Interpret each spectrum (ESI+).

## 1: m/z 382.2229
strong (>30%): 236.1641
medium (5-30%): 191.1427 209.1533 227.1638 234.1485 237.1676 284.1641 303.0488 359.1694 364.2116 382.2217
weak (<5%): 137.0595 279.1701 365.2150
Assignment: Tentative composition C20H32NO6+. Estimated probability 0.78.
Peak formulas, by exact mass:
382.2217 = C20H32NO6+ (precursor)
137.0595 = C8H9O2+

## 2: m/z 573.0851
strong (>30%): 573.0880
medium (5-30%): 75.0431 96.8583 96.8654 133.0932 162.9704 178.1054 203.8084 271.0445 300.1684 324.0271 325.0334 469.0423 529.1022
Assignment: Tentative composition C24H22NaO15+.

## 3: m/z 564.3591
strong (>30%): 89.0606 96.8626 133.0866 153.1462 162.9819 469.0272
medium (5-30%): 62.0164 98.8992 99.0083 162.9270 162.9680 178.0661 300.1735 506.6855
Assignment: Tentative composition C24H54NO13+. Some main peaks are unassigned, so the spectrum may be mixed.

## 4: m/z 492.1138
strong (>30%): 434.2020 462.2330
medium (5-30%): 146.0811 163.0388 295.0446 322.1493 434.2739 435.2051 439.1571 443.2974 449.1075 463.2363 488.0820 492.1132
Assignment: The ion is C22H22NO12+. This scan alone may not settle the call. Some main peaks are unassigned, so the spectrum may be mixed.

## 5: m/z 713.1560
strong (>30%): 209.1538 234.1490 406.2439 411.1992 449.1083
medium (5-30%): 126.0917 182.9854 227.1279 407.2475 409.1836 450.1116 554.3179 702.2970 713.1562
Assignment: The ion is C30H33O20+. This scan alone may not settle the call.

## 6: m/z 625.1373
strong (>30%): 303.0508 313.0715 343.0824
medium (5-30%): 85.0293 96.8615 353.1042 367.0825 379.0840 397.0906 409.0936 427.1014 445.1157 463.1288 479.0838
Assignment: Fragments with one fitting formula: 85.0293 C4H5O2+. Ranked ion formulas (unconfirmed): C31H29O12S+ 0.39. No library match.

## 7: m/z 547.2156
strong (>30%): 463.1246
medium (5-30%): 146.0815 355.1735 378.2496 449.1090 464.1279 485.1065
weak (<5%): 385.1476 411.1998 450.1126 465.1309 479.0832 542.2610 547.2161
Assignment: Tentative composition C26H36NaO11+. Estimated probability 0.72.
Peak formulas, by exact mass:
547.2161 = C26H36NaO11+ (precursor)
463.1246 = C20H24NaO11+
449.1090 = C19H22NaO11+
411.1998 = C19H32NaO8+
385.1476 = C16H26NaO9+
355.1735 = C16H28NaO7+

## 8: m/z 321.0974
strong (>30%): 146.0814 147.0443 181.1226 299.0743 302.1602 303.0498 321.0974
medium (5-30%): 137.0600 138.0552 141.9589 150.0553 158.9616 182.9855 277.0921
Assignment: The ion is C16H17O7+. This scan alone may not settle the call. Some main peaks are unassigned, so the spectrum may be mixed.

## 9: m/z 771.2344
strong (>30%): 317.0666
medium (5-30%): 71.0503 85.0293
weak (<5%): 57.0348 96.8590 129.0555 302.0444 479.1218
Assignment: [M+H]+ of C34H42O20; a weak lead is COc1cc(-c2oc3cc(OC4OC(COC5OC(C)C(O)C(O)C5O)C(O)C(O)C4O)cc(O)c3c(=O)c2OC2OC(C)C(O)C(O)C2O)ccc1O or something close to it. Class: Flavonoids. Estimated probability 0.52.
Peak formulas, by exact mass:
317.0666 = C16H13O7+
85.0293 = C4H5O2+
71.0503 = C4H7O+

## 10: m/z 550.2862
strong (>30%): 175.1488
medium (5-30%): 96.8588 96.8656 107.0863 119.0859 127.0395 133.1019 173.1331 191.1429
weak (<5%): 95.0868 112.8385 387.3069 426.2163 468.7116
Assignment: Tentative composition C25H44NO12+. Estimated probability 0.78.
Peak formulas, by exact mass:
175.1488 = C13H19+
173.1331 = C13H17+
133.1019 = C10H13+
127.0395 = C6H7O3+
119.0859 = C9H11+
107.0863 = C8H11+
95.0868 = C7H11+

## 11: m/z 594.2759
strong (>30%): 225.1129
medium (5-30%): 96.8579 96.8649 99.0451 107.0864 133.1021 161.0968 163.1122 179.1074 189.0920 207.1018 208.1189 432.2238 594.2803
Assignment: Tentative composition C26H44NO14+. Estimated probability 0.55.
Peak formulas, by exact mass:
594.2803 = C26H44NO14+ (precursor)
432.2238 = C20H34NO9+
225.1129 = C12H17O4+
208.1189 = C8H18NO5+
207.1018 = C12H15O3+
189.0920 = C12H13O2+
179.1074 = C11H15O2+
163.1122 = C11H15O+
161.0968 = C11H13O+
133.1021 = C10H13+
107.0864 = C8H11+
99.0451 = C5H7O2+

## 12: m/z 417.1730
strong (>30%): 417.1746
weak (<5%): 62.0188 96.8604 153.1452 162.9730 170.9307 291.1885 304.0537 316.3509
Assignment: The ion is C17H30NaO10+. This ion alone may not settle the call.

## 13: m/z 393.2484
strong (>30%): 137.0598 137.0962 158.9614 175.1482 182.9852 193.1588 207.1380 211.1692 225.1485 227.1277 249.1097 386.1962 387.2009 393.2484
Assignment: The ion is C19H37O8+. This scan alone may not settle the call. Some main peaks are unassigned, so the spectrum may be mixed.

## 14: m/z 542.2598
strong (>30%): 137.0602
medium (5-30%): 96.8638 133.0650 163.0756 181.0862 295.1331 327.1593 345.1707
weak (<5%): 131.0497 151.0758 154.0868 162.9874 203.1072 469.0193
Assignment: [M+NH4]+ of C26H36O11; a weak lead is Secoisolariciresinol monoglucoside, COc1cc(CC(CO)C(COC2OC(CO)C(O)C(O)C2O)Cc2ccc(O)c(OC)c2)ccc1O or something close to it. Class: Lignan glycosides. Estimated probability 0.51.
Ranked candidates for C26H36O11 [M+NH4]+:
51% Secoisolariciresinol monoglucoside, COc1cc(CC(CO)C(COC2OC(CO)C(O)C(O)C2O)Cc2ccc(O)c(OC)c2)ccc1O
10% COc1cc(CC(CO)C(CO)Cc2ccc(OC3OC(CO)C(O)C(O)C3O)c(OC)c2)ccc1O
39% other
Peak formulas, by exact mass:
345.1707 = C20H25O5+
295.1331 = C19H19O3+
181.0862 = C10H13O3+
163.0756 = C10H11O2+
137.0602 = C8H9O2+
133.0650 = C9H9O+

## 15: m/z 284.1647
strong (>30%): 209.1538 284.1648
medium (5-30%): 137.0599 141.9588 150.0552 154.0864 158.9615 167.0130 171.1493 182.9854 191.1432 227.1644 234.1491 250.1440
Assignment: Tentative composition C18H22NO2+.

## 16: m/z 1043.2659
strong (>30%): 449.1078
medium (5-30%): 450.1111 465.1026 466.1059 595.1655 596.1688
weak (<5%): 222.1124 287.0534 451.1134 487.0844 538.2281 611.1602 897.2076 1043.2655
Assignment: Tentative composition C46H52NaO26+. Class: Flavonoids. Estimated probability 0.80.
Peak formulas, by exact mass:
1043.2655 = C46H52NaO26+ (precursor)
465.1026 = C19H22NaO12+
449.1078 = C19H22NaO11+

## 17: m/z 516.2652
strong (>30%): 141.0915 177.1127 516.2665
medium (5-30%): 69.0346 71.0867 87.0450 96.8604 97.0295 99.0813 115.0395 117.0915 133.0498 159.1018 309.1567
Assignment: Ranked ion formulas (unconfirmed): C21H42NO13+ 0.77. If C21H42NO13+: fragment formulas: 309.1567 C13H25O8+, 177.1127 C8H17O4+, 159.1018 C8H15O3+, 141.0915 C8H13O2+, 133.0498 C5H9O4+, 117.0915 C6H13O2+, 115.0395 C5H7O3+, 99.0813 C6H11O+, 97.0295 C5H5O2+, 87.0450 C4H7O2+, 71.0867 C5H11+, 69.0346 C4H5O+. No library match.

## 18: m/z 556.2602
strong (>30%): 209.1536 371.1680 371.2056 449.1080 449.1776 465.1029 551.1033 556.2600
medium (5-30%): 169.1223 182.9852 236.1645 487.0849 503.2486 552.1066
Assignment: The ion is C23H42NO14+. This scan alone may not settle the call. Some main peaks are unassigned, so the spectrum may be mixed.

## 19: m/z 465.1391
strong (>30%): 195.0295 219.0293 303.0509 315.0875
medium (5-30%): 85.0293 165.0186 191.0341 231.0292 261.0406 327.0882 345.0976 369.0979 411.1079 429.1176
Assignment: [M+H]+ of C22H24O11; a weak lead is COc1cc2c(c(O)c1C1OC(CO)C(O)C(O)C1O)C(=O)CC(c1ccc(O)c(O)c1)O2 or something close to it. Class: Flavonoids. Estimated probability 0.52.
Peak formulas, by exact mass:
411.1079 = C22H19O8+
369.0979 = C20H17O7+
345.0976 = C18H17O7+
327.0882 = C18H15O6+
315.0875 = C17H15O6+
303.0509 = C15H11O7+
261.0406 = C13H9O6+
231.0292 = C12H7O5+
219.0293 = C11H7O5+
195.0295 = C9H7O5+
191.0341 = C10H7O4+
165.0186 = C8H5O4+
85.0293 = C4H5O2+

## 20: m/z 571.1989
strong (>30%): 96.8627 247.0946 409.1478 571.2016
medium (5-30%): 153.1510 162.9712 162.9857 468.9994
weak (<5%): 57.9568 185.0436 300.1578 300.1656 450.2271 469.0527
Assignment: Tentative composition C24H36NaO14+. Estimated probability 0.80.
Peak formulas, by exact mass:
571.2016 = C24H36NaO14+ (precursor)
409.1478 = C18H26NaO9+
247.0946 = C12H16NaO4+
185.0436 = C6H10NaO5+
162.9857 = C2H4NaO7+

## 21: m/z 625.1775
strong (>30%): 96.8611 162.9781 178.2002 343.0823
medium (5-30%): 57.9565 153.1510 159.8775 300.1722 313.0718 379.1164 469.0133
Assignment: Tentative composition C28H33O16+. Some main peaks are unassigned, so the spectrum may be mixed.

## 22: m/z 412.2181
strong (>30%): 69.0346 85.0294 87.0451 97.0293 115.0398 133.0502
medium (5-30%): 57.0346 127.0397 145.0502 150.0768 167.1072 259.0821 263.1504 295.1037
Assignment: [M+NH4]+ of C17H30O10; a weak lead is CC(C)=CCCOC1OC(COC2OCC(O)(CO)C2O)C(O)C(O)C1O or something close to it. Class: Fatty Acyls. Estimated probability 0.52.
Peak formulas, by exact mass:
295.1037 = C11H19O9+
263.1504 = C12H23O6+
167.1072 = C10H15O2+
150.0768 = C5H12NO4+
145.0502 = C6H9O4+
133.0502 = C5H9O4+
127.0397 = C6H7O3+
115.0398 = C5H7O3+
97.0293 = C5H5O2+
87.0451 = C4H7O2+
85.0294 = C4H5O2+
69.0346 = C4H5O+
57.0346 = C3H5O+

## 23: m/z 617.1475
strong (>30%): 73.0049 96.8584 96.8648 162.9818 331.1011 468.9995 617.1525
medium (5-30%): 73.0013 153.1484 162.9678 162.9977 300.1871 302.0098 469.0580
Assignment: Tentative composition C27H30NaO15+. This scan alone may not settle the call. Some main peaks are unassigned, so the spectrum may be mixed.

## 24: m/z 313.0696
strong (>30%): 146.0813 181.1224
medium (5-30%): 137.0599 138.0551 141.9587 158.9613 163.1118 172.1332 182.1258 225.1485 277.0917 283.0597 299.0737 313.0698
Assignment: Fragments with one fitting formula: 146.0813 C6H12NO3+. No confident formula. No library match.

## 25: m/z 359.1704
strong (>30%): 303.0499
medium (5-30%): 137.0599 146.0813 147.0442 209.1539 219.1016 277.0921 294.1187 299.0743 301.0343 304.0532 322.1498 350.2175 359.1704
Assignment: The ion is C17H27O8+. This scan alone may not settle the call. Some main peaks are unassigned, so the spectrum may be mixed.

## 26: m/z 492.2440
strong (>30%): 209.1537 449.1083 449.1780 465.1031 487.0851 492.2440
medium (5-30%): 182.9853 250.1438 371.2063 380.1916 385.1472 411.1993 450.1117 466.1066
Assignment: The ion is C22H38NO11+. This scan alone may not settle the call. Some main peaks are unassigned, so the spectrum may be mixed.

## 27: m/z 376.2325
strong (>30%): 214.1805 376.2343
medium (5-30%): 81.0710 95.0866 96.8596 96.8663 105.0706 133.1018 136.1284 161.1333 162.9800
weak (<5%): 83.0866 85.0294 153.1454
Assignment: Mass differences fit C6H10O5 to 214.1805. Ranked ion formulas (unconfirmed): C16H35NNaO7+ 0.67; C18H34NO7+ 0.29. Top candidate: [M+Na]+ of C16H35NO7. If C16H35NNaO7+: fragment formulas: 214.1805 C12H24NO2+, 161.1333 C12H17+, 133.1018 C10H13+, 105.0706 C8H9+, 95.0866 C7H11+, 85.0294 C4H5O2+, 83.0866 C6H11+, 81.0710 C6H9+. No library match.

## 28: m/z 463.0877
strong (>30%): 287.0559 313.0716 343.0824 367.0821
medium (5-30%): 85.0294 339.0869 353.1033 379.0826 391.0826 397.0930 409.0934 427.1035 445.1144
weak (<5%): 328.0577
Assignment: [M+H]+ of C21H18O12; probably Luteolin 7-glucuronide, O=C(O)C1OC(Oc2cc(O)c3c(=O)cc(-c4ccc(O)c(O)c4)oc3c2)C(O)C(O)C1O or a near isomer. Class: Flavonoids. Estimated probability 0.73.
Ranked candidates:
21% Scutellarein-7-glucuronide, O=C(O)C1OC(Oc2cc3oc(-c4ccc(O)cc4)cc(=O)c3c(O)c2O)C(O)C(O)C1O as [M+H]+
9% Luteolin 7-glucuronide, O=C(O)C1OC(Oc2cc(O)c3c(=O)cc(-c4ccc(O)c(O)c4)oc3c2)C(O)C(O)C1O as [M+H]+
6% O=C(O)C1OC(Oc2cc(O)c3cc(O)c(-c4ccc(O)c(O)c4)[o+]c3c2)C(O)C(O)C1O as [M]+
5% O=C(O)C1OC(Oc2cc3c(O)cc(O)cc3[o+]c2-c2ccc(O)c(O)c2)C(O)C(O)C1O as [M]+
59% other
Peak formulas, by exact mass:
367.0821 = C20H15O7+
343.0824 = C18H15O7+
339.0869 = C19H15O6+
313.0716 = C17H13O6+
287.0559 = C15H11O6+
85.0294 = C4H5O2+

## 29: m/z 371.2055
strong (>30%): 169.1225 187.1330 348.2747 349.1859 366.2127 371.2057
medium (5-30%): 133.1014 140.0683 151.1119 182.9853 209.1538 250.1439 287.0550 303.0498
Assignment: Mass differences fit C6H10O5 to 209.1538. Fragments with one fitting formula: 133.1014 C10H13+. No confident formula. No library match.
